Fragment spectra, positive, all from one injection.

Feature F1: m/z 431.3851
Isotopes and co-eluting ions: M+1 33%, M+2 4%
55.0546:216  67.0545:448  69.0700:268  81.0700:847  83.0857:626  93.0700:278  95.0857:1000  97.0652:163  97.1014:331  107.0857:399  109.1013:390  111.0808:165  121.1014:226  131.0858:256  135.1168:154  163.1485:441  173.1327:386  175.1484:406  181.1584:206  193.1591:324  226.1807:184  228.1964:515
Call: Tentative composition C24H51N2O4+. This scan alone may not settle the call. (p = 0.78). Retention time: 61 s. Energy setting: 30.
Assigned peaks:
55.0546 C4H7+
67.0545 C5H7+
69.0700 C5H9+
81.0700 C6H9+
83.0857 C6H11+
93.0700 C7H9+
95.0857 C7H11+
97.0652 C6H9O+
97.1014 C7H13+
107.0857 C8H11+
109.1013 C8H13+
111.0808 C7H11O+
121.1014 C9H13+
131.0858 C10H11+
135.1168 C10H15+
163.1485 C12H19+
173.1327 C13H17+
175.1484 C13H19+
181.1584 C12H21O+
193.1591 C13H21O+
226.1807 C13H24NO2+
228.1964 C13H26NO2+

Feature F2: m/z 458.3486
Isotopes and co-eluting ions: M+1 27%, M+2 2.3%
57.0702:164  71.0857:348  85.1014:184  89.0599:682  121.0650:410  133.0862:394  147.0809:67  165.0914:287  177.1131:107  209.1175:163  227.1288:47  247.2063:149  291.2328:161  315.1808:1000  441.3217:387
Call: [M+NH4]+ of C25H44O6; a weak lead is CCCCCCCCCc1ccc(OCCOCCOCCOCCOCCO)cc1 or something close to it. Likely class: Benzene and substituted derivatives. (p = 0.51). Retention time: 65 s. Energy setting: 30.
Assigned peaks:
57.0702 C4H9+
71.0857 C5H11+
85.1014 C6H13+
121.0650 C8H9O+
147.0809 C10H11O+
165.0914 C10H13O2+
209.1175 C12H17O3+
227.1288 C12H19O4+
247.2063 C17H27O+
315.1808 C16H27O6+
441.3217 C25H45O6+ (NH3 lost)
Ranked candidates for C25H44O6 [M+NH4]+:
CCCCCCC(C)(C)c1ccc(OCCOCCOCCOCCOCCO)cc1 0.28
CCCCCCCCCc1ccc(OCCOCCOCCOCCOCCO)cc1 0.14
not listed 0.58

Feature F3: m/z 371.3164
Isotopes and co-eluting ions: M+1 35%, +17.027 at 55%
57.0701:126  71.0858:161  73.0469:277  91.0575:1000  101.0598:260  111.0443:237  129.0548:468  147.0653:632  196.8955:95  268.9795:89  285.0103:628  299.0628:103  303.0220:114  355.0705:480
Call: [M+H]+ of C22H42O4; best candidate, uncertain: Di(2-ethylhexyl) adipate, CCCCC(CC)COC(=O)CCCCC(=O)OCC(CC)CCCC. Much of the strong signal is not assigned to this ion. Retention time: 58 s. Energy setting: 30.

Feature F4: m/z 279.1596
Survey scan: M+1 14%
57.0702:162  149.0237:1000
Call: [M+H]+ of C16H22O4; a weak lead is Dibutyl phthalate, CCCCOC(=O)c1ccccc1C(=O)OCCCC or something close to it. Likely class: Benzene and substituted derivatives. (p = 0.52). Retention time: 59 s. Energy setting: 30.
Assigned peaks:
57.0702 C4H9+
149.0237 C8H5O3+
Ranked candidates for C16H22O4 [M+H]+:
Dibutyl phthalate, CCCCOC(=O)c1ccccc1C(=O)OCCCC 0.52
Diisobutyl phthalate, CC(C)COC(=O)c1ccccc1C(=O)OCC(C)C 0.15
not listed 0.33

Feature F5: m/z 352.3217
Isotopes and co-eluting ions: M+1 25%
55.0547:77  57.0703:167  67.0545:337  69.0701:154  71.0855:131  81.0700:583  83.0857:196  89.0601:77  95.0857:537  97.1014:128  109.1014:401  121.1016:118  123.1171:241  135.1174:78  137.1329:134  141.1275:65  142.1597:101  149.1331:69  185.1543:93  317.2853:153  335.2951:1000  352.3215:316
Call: A weak lead: FA 22:3, C22H38O2, [M+NH4]+. (p = 0.50). Retention time: 64 s. Energy setting: 30.
Assigned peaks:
55.0547 C4H7+
57.0703 C4H9+
67.0545 C5H7+
69.0701 C5H9+
71.0855 C5H11+
81.0700 C6H9+
83.0857 C6H11+
95.0857 C7H11+
97.1014 C7H13+
109.1014 C8H13+
121.1016 C9H13+
123.1171 C9H15+
135.1174 C10H15+
137.1329 C10H17+
141.1275 C9H17O+
149.1331 C11H17+
185.1543 C11H21O2+
317.2853 C22H37O+ (H2O + NH3 lost)
335.2951 C22H39O2+ (NH3 lost)
352.3215 precursor

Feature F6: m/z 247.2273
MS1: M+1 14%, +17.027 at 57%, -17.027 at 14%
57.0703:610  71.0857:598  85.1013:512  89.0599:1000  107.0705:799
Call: [M+H]+ of C14H30O3; a weak lead is 2-(2-decoxyethoxy)ethanol, CCCCCCCCCCOCCOCCO or something close to it. Likely class: Organooxygen compounds. (p = 0.69). Retention time: 63 s. Energy setting: 30.
Assigned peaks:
57.0703 C4H9+
71.0857 C5H11+
85.1013 C6H13+
107.0705 C4H11O3+
Ranked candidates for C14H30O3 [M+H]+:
2-(2-decoxyethoxy)ethanol, CCCCCCCCCCOCCOCCO 0.69
not listed 0.31

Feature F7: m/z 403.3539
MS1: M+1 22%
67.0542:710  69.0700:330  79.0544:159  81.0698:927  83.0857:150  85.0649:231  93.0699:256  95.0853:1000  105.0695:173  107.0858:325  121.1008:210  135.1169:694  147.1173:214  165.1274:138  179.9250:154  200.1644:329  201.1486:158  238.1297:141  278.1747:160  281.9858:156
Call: Candidate ion formulas, none certain: C22H47N2O4+ (score 0.74, explains 77%). Under C22H47N2O4+: assigned ions: 201.1486 C11H21O3+, 200.1644 C11H22NO2+, 165.1274 C11H17O+, 147.1173 C11H15+, 135.1169 C10H15+, 121.1008 C9H13+, 107.0858 C8H11+, 105.0695 C8H9+, 95.0853 C7H11+, 93.0699 C7H9+, 85.0649 C5H9O+, 83.0857 C6H11+, 81.0698 C6H9+, 79.0544 C6H7+, 69.0700 C5H9+, 67.0542 C5H7+. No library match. Retention time: 64 s. Energy setting: 30.

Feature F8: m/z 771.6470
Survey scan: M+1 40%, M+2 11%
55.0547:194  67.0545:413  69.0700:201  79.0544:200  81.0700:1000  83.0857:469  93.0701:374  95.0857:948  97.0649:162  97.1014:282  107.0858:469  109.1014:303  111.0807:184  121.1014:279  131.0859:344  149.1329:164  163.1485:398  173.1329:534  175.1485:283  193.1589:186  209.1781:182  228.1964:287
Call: By mass alone: 173.1329 C13H17+, 163.1485 C12H19+, 149.1329 C11H17+, 131.0859 C10H11+, 121.1014 C9H13+, 111.0807 C7H11O+, 109.1014 C8H13+, 107.0858 C8H11+, 97.1014 C7H13+, 97.0649 C6H9O+, 95.0857 C7H11+, 93.0701 C7H9+, 83.0857 C6H11+, 81.0700 C6H9+, 79.0544 C6H7+, 69.0700 C5H9+, 67.0545 C5H7+, 55.0547 C4H7+. Formula: undetermined. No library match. Retention time: 63 s. Energy setting: 30.

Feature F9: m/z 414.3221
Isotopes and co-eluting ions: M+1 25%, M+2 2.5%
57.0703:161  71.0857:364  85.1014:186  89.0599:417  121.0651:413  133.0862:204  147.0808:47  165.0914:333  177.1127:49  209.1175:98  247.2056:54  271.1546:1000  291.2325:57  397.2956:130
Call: Ion C23H44NO5+, likely [M+NH4]+ of C23H40O5; structure open. (p = 0.98). Retention time: 64 s. Energy setting: 30.
Assigned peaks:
57.0703 C4H9+
71.0857 C5H11+
85.1014 C6H13+
121.0651 C8H9O+
147.0808 C10H11O+
165.0914 C10H13O2+
209.1175 C12H17O3+
271.1546 C14H23O5+
397.2956 C23H41O5+ (NH3 lost)
Ranked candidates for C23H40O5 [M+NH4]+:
CCCCCCC(C)(C)c1ccc(OCCOCCOCCOCCO)cc1 0.30
not listed 0.70

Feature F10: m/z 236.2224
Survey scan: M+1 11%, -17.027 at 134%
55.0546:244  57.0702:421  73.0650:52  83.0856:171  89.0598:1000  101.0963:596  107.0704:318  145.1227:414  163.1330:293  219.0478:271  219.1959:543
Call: [M+NH4]+ of C12H26O3, probably 1-[2-(2-butoxyethoxy)ethoxy]butane, CCCCOCCOCCOCCCC. Likely class: Organooxygen compounds. (p = 0.79). Retention time: 60 s. Energy setting: 30.
Assigned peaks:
55.0546 C4H7+
57.0702 C4H9+
73.0650 C4H9O+
83.0856 C6H11+
101.0963 C6H13O+
107.0704 C4H11O3+
163.1330 C8H19O3+ (C4H11N lost)
219.1959 C12H27O3+ (NH3 lost)
Ranked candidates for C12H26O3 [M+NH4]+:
1-[2-(2-butoxyethoxy)ethoxy]butane, CCCCOCCOCCOCCCC 0.79
not listed 0.21

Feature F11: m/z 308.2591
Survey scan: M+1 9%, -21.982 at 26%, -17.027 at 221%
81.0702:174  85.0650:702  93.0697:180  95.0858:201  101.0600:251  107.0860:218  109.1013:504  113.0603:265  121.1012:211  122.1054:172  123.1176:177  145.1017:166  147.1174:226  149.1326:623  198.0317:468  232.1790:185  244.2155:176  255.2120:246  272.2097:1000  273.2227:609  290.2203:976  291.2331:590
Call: Tentative composition C19H34NO2+. (p = 0.84). Retention time: 61 s. Energy setting: 30.
Assigned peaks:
81.0702 C6H9+
85.0650 C5H9O+
93.0697 C7H9+
95.0858 C7H11+
101.0600 C5H9O2+
107.0860 C8H11+
109.1013 C8H13+
113.0603 C6H9O2+
121.1012 C9H13+
123.1176 C9H15+
145.1017 C11H13+
147.1174 C11H15+
149.1326 C11H17+
255.2120 C19H27+ (2 H2O + NH3 lost)
273.2227 C19H29O+ (H2O + NH3 lost)
291.2331 C19H31O2+ (NH3 lost)
Ranked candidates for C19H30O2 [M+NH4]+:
androst-5-en-3beta,17beta-diol, CC12CCC(O)CC1=CCC1C2CCC2(C)C(O)CCC12 0.26
not listed 0.74

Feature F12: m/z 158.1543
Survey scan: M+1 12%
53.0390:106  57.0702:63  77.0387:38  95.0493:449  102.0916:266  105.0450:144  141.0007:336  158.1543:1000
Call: Ion C9H20NO+, likely [M+H]+ of C9H19NO; structure open. Retention time: 63 s. Energy setting: 30.

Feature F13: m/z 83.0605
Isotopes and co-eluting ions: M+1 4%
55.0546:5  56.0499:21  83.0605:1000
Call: Ion C4H7N2+, likely [M+H]+ of C4H6N2; structure open. (p = 0.93). Retention time: 65 s. Energy setting: 30.
Assigned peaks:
56.0499 C3H6N+ (HCN lost)
83.0605 precursor
Ranked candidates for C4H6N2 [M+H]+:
Fomepizole, Cc1cn[nH]c1 0.35
4-methylimidazole, Cc1cnc[nH]1 0.05
N-methylpyrazole, Cn1cccn1 0.04
5-methyl-1H-pyrazole, Cc1ccn[nH]1 0.03
1-Methylimidazole, Cn1ccnc1 0.03
not listed 0.50

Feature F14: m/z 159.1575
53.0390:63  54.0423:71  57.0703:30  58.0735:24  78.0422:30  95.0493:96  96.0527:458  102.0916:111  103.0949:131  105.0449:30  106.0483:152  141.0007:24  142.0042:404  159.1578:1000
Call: Tentative composition C9H20NO+. What was isolated is the M+1 isotope of that ion. Retention time: 64 s. Energy setting: 30.

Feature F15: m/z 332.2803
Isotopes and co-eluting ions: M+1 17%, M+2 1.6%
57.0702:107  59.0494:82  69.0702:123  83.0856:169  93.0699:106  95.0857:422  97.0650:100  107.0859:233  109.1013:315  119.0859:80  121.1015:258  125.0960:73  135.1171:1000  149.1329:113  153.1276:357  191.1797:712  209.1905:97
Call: Ion C18H38NO4+, likely [M+NH4]+ of C18H34O4; structure open. (p = 0.89). Retention time: 64 s. Energy setting: 30.
Assigned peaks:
57.0702 C4H9+
59.0494 C3H7O+
69.0702 C5H9+
83.0856 C6H11+
93.0699 C7H9+
95.0857 C7H11+
97.0650 C6H9O+
107.0859 C8H11+
109.1013 C8H13+
119.0859 C9H11+
121.1015 C9H13+
125.0960 C8H13O+
135.1171 C10H15+
149.1329 C11H17+
153.1276 C10H17O+
Ranked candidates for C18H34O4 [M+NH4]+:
CC(C)CC(C)(C#CC(C)(CC(C)C)OCCO)OCCO 0.29
not listed 0.71

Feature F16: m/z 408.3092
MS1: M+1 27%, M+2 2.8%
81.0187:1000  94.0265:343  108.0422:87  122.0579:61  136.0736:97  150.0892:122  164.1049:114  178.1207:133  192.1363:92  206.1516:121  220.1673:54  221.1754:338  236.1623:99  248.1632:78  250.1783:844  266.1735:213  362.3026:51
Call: Candidate ion formulas, none certain: C22H43NNaO4+ (score 0.45, explains 95%). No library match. Retention time: 63 s. Energy setting: 30.

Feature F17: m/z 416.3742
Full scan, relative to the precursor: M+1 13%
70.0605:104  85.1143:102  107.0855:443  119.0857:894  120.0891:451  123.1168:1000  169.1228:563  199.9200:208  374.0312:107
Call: Candidate ion formulas, none certain: C24H50NO4+ (score 0.84, explains 62%). Under C24H50NO4+: assigned ions: 169.1228 C10H17O2+, 123.1168 C9H15+, 119.0857 C9H11+, 107.0855 C8H11+. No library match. Retention time: 59 s. Energy setting: 30.

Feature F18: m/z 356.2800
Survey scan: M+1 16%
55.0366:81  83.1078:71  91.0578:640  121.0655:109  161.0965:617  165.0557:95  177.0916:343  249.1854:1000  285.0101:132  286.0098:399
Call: Tentative composition C20H38NO4+. This scan alone may not settle the call. Much of the strong signal is not assigned to this ion. Retention time: 59 s. Energy setting: 30.

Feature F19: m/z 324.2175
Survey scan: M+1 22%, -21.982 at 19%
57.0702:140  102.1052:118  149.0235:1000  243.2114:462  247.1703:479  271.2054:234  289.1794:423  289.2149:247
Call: Tentative composition C18H30NO4+. (p = 0.71). Retention time: 60 s. Energy setting: 30.
Assigned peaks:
57.0702 C4H9+
149.0235 C8H5O3+
247.1703 C16H23O2+ (C2H7NO2 lost)

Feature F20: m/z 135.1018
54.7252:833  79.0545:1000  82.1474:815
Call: The ion is C6H15O3+. This scan alone may not settle the call. Retention time: 58 s. Energy setting: 30.

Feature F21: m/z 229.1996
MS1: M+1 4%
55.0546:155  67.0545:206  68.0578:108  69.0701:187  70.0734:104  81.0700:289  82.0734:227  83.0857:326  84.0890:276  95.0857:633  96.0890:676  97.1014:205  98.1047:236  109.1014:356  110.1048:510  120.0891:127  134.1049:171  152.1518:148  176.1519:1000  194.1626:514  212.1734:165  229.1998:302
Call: The ion is C13H26NO2+. What was isolated is the M+1 isotope of that ion. Retention time: 62 s. Energy setting: 30.

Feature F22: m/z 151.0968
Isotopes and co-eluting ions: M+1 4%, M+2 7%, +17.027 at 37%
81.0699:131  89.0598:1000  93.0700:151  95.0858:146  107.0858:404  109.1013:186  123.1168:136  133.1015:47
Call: [M+H]+ of C6H14O4, probably Triethylene glycol, OCCOCCOCCO. Retention time: 61 s. Energy setting: 30.

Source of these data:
Organism: Homo sapiens
Mass spectrometer: Thermo Q Exactive Plus Orbitrap
Study design: Jejunal lumen fluid was sampled from one human subject at about 30 minute intervals over 8 hours. Metabolite profiles across time give insight into gastrointestinal function, with diet and acetaminophen intake recorded.
Method: HILIC, positive mode
Material: jejunum lumen supernatant
Time: time point 14
This injection: factor: Time point 14
Data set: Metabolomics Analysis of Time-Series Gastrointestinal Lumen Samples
